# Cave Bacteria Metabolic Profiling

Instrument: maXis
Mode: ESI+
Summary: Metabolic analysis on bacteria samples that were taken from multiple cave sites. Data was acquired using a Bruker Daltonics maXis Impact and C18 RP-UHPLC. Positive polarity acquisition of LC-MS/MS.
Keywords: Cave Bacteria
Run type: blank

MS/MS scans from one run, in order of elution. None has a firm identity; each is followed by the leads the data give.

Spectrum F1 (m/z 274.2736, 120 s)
88.080/1%
102.093/3% [C5H12NO+]
106.088/11% [C4H12NO2+]
117.071/1%
123.084/2%
131.972/2%
135.112/2%
146.077/2%
148.123/2%
151.151/1%
165.125/2%
167.991/2%
170.951/1%
212.240/3% [C14H30N+ loss of C2H6O2]
213.125/1%
230.247/7% [C14H32NO+ loss of C2H4O]
256.263/25% [C16H34NO+ loss of H2O]
257.267/6%
258.271/1%
272.206/1%
272.259/2%
274.272/100% [C16H36NO2+ precursor]
Identity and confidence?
Ion C16H36NO2+, likely [M+H]+ of C16H35NO2; structure open.
Possible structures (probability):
Palmitic acid, CCCCCCCCCCCCCCCC(=O)O as [M+NH4]+, p=19%
Lauryldiethanolamine, CCCCCCCCCCCCN(CCO)CCO as [M+H]+, p=7%
not listed, p=74%

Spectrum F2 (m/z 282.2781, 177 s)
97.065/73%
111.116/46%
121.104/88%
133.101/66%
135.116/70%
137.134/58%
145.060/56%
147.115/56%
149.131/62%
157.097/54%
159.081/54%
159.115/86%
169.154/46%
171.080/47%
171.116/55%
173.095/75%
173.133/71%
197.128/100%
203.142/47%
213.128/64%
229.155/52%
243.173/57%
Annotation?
Ion formula probably C18H36NO+. This scan alone may not settle the call. Much of the strong signal is not assigned to this ion.

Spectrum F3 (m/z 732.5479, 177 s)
109.103/20% [C8H13+]
126.133/9%
135.114/9%
136.117/10%
177.161/20%
265.258/16%
305.242/8%
315.802/9%
323.306/9%
327.224/8%
340.803/9%
342.776/12%
377.226/10%
402.865/10%
413.224/9%
444.177/8%
474.156/9%
562.977/8%
591.530/100%
592.534/39%
593.547/11%
593.919/11%
Annotation?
Probably PE 35:1, C40H78NO8P, as [M+H]+.

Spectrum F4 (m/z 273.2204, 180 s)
95.087/10% [C7H11+]
97.067/11%
109.100/9% [C8H13+]
121.102/12% [C9H13+]
131.085/10% [C10H11+]
135.081/33% [C9H11O+]
135.115/14% [C10H15+]
137.098/10% [C9H13O+]
143.084/11% [C11H11+]
145.101/11% [C11H13+]
162.107/15%
163.112/11% [C11H15O+]
175.113/12% [C12H15O+ loss of C7H14]
175.150/12%
188.116/13%
189.160/17%
201.163/38% [C15H21+ loss of C4H8O]
203.142/10% [C14H19O+ loss of C5H10]
215.147/15%
258.196/44%
259.196/10%
273.221/100% [C19H29O+ precursor]
What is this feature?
Ion formula probably C19H29O+.

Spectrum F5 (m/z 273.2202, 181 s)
95.084/17% [C7H11+]
97.065/19% [C6H9O+]
105.069/9% [C8H9+]
107.083/13%
111.081/17% [C7H11O+]
121.099/11%
133.101/19% [C10H13+]
135.080/12% [C9H11O+]
145.100/23% [C11H13+]
147.080/9% [C10H11O+]
147.113/10%
149.096/32% [C10H13O+]
161.131/15% [C12H17+]
162.101/12%
163.112/30% [C11H15O+]
188.118/10%
189.125/14% [C13H17O+ loss of C6H12]
201.164/28% [C15H21+ loss of C4H8O]
215.142/12% [C15H19O+ loss of C4H10]
215.174/11%
258.198/42%
273.220/100% [C19H29O+ precursor]
Best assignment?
Ion formula probably C19H29O+.

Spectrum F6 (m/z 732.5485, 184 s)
121.102/8% [C9H13+]
149.022/7% [C8H5O3+]
149.129/8%
159.137/8% [C9H19O2+]
233.123/11%
239.231/8%
265.258/8%
279.276/8%
301.145/10% [C18H21O4+]
308.294/10% [C20H38NO+]
327.286/8% [C20H39O3+]
341.178/8%
342.780/9%
344.226/9%
351.249/8%
362.249/8%
365.137/10%
437.192/8%
479.163/8%
591.529/100%
592.536/46%
593.533/11%
What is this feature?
Probably PE 35:1, C40H78NO8P, as [M+H]+.

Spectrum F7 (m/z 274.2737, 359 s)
88.089/1%
97.066/1% [C6H9O+]
102.092/4% [C5H12NO+]
106.086/7% [C4H12NO2+]
107.049/1%
107.087/2%
131.974/1%
146.113/1%
149.096/1%
152.945/1%
159.117/1%
172.060/1%
184.109/1%
212.237/2% [C14H30N+ loss of C2H6O2]
230.248/3% [C14H32NO+ loss of C2H4O]
231.170/1%
231.247/1%
254.259/1%
256.263/19% [C16H34NO+ loss of H2O]
257.266/2%
272.164/1%
274.273/100% [C16H36NO2+ precursor]
What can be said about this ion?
The ion is C16H36NO2+.
Possible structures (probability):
Palmitic acid, CCCCCCCCCCCCCCCC(=O)O as [M+NH4]+, p=24%
Lauryldiethanolamine, CCCCCCCCCCCCN(CCO)CCO as [M+H]+, p=5%
not listed, p=71%

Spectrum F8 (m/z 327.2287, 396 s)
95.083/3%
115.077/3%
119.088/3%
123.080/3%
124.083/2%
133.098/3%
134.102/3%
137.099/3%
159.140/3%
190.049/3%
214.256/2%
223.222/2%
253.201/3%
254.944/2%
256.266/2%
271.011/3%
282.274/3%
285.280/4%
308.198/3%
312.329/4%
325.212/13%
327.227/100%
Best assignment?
Ion formula probably C20H32NaO2+. Another ion of the same compound would help confirm this.

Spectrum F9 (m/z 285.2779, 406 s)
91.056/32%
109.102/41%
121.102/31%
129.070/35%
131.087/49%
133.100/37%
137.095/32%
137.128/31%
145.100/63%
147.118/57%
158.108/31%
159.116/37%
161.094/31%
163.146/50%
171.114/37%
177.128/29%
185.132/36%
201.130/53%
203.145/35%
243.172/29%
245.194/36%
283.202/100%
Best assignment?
Ion formula probably C18H37O2+. This scan alone may not settle the call. Much of the strong signal is not assigned to this ion.

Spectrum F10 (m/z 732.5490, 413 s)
95.085/12% [C7H11+]
140.064/10%
157.045/10%
162.029/11%
165.163/11% [C12H21+]
244.093/10% [C7H19NO6P+]
300.933/11%
303.227/10%
305.259/10%
313.274/12% [C19H37O3+]
339.282/10%
343.229/11% [C22H31O3+]
351.254/27% [C21H35O4+]
352.251/13% [C20H34NO4+]
378.334/15% [C24H44NO2+]
397.212/10%
417.198/22%
423.187/10%
591.529/100%
591.611/16%
592.536/59%
593.539/26%
Annotation?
Probably PE 35:1, C40H78NO8P, as [M+H]+.

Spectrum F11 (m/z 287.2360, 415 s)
107.087/9% [C8H11+]
109.103/9%
119.086/14% [C9H11+]
121.102/11% [C9H13+]
133.101/13% [C10H13+]
135.117/11% [C10H15+]
145.100/13% [C11H13+]
147.115/17% [C11H15+]
151.111/9% [C10H15O+]
157.099/9% [C12H13+]
161.131/20% [C12H17+]
170.107/8%
171.117/19% [C13H15+]
175.147/8% [C13H19+]
185.131/13% [C14H17+]
187.147/13% [C14H19+]
213.162/25% [C16H21+ loss of C4H10O]
217.194/8% [C16H25+ loss of C4H6O]
227.179/10% [C17H23+ loss of C3H8O]
269.226/14% [C20H29+ loss of H2O]
285.220/47%
287.236/100% [C20H31O+ precursor]
Best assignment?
The ion is C20H31O+.

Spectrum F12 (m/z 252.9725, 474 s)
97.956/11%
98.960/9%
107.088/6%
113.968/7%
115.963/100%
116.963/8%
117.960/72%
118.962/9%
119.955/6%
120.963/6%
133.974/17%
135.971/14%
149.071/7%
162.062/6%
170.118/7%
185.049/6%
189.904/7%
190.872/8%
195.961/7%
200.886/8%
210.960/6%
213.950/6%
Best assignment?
Likely inorganic or metal-containing ion. This scan alone may not settle the call.

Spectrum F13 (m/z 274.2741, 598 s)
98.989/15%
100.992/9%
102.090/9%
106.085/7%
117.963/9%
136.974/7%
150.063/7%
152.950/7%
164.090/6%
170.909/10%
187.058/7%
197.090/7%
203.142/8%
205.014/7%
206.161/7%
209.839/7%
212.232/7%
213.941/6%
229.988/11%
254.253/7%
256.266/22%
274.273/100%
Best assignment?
Ion formula probably C16H36NO2+.

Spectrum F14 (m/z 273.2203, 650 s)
117.072/14%
121.101/15% [C9H13+]
137.095/13% [C9H13O+]
137.132/12% [C10H17+]
145.102/12% [C11H13+]
149.097/18% [C10H13O+]
157.101/12% [C12H13+]
161.099/12%
161.130/15%
171.118/22% [C13H15+]
173.095/13% [C12H13O+]
177.163/14% [C13H21+ loss of C6H8O]
185.103/13%
203.142/59% [C14H19O+ loss of C5H10]
204.146/17%
214.133/13%
215.180/14% [C16H23+ loss of C3H6O]
217.159/14% [C15H21O+ loss of C4H8]
231.175/12% [C16H23O+ loss of C3H6]
258.195/20%
271.203/19%
273.221/100% [C19H29O+ precursor]
What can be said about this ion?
Ion formula probably C19H29O+.

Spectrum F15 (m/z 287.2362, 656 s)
93.071/9% [C7H9+]
105.070/16% [C8H9+]
107.086/11% [C8H11+]
121.102/9% [C9H13+]
123.117/13% [C9H15+]
133.102/11% [C10H13+]
145.101/14% [C11H13+]
147.116/14% [C11H15+]
151.112/8% [C10H15O+]
157.101/8% [C12H13+]
161.094/12% [C11H13O+]
161.133/16% [C12H17+]
171.116/21% [C13H15+]
173.132/12% [C13H17+]
175.109/11%
185.132/20% [C14H17+]
197.132/10%
199.147/9% [C15H19+ loss of C5H12O]
213.162/16% [C16H21+ loss of C4H10O]
269.225/15% [C20H29+ loss of H2O]
285.220/31%
287.236/100% [C20H31O+ precursor]
What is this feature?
The ion is C20H31O+.

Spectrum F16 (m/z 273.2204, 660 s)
107.087/11% [C8H11+]
111.078/24%
112.084/11%
121.064/15% [C8H9O+]
123.078/11%
131.087/12% [C10H11+]
133.101/13% [C10H13+]
135.081/15% [C9H11O+]
145.101/24% [C11H13+]
149.096/12% [C10H13O+]
163.111/17% [C11H15O+]
173.093/18%
188.117/46%
189.125/19%
201.163/22% [C15H21+ loss of C4H8O]
202.169/16%
215.144/13% [C15H19O+ loss of C4H10]
217.155/14%
258.197/69%
259.198/17%
271.203/13%
273.220/100% [C19H29O+ precursor]
Which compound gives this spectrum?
The ion is C19H29O+. This scan alone may not settle the call.

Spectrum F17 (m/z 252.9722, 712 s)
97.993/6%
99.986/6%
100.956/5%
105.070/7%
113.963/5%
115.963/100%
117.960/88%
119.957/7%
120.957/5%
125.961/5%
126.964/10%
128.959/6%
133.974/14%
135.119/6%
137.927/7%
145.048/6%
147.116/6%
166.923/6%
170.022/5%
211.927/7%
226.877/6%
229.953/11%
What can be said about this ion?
Likely inorganic or metal-containing ion. This scan alone may not settle the call.

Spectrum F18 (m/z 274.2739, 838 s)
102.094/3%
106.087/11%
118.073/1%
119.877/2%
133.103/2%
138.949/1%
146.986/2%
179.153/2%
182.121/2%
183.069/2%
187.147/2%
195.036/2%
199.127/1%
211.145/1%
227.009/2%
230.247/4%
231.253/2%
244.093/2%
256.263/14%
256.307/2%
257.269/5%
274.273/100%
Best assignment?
The ion is C16H36NO2+.

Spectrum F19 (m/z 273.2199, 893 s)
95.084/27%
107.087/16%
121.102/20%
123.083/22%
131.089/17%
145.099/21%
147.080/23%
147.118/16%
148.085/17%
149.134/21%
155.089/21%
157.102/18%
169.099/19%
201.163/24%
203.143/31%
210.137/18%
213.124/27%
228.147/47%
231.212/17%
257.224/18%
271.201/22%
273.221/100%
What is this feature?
The ion is C19H29O+. This scan alone may not settle the call.

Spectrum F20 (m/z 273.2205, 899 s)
97.064/9% [C6H9O+]
107.086/13% [C8H11+]
121.100/12% [C9H13+]
123.082/9% [C8H11O+]
130.075/11%
145.100/26% [C11H13+]
149.099/9%
157.100/10% [C12H13+]
159.119/10% [C12H15+]
163.109/9%
169.098/11%
173.098/9%
177.165/12% [C13H21+ loss of C6H8O]
187.145/9%
188.118/19%
189.126/10% [C13H17O+ loss of C6H12]
201.162/24% [C15H21+ loss of C4H8O]
203.143/10% [C14H19O+ loss of C5H10]
217.156/11% [C15H21O+ loss of C4H8]
258.196/55%
259.204/9% [C18H27O+ loss of CH2]
273.220/100% [C19H29O+ precursor]
What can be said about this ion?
Ion formula probably C19H29O+.

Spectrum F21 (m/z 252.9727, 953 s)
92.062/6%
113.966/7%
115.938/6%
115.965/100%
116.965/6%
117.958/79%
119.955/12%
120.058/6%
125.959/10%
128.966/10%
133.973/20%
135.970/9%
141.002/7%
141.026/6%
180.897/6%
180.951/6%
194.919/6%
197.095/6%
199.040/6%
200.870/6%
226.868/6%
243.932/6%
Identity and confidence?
Likely inorganic or metal-containing ion. This scan alone may not settle the call.

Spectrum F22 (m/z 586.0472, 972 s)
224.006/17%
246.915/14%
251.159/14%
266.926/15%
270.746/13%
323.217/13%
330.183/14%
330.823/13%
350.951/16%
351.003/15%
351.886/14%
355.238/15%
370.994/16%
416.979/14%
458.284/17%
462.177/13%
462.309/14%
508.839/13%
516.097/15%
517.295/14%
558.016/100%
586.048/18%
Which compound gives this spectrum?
Precursor loses C2H4 to 558.016.
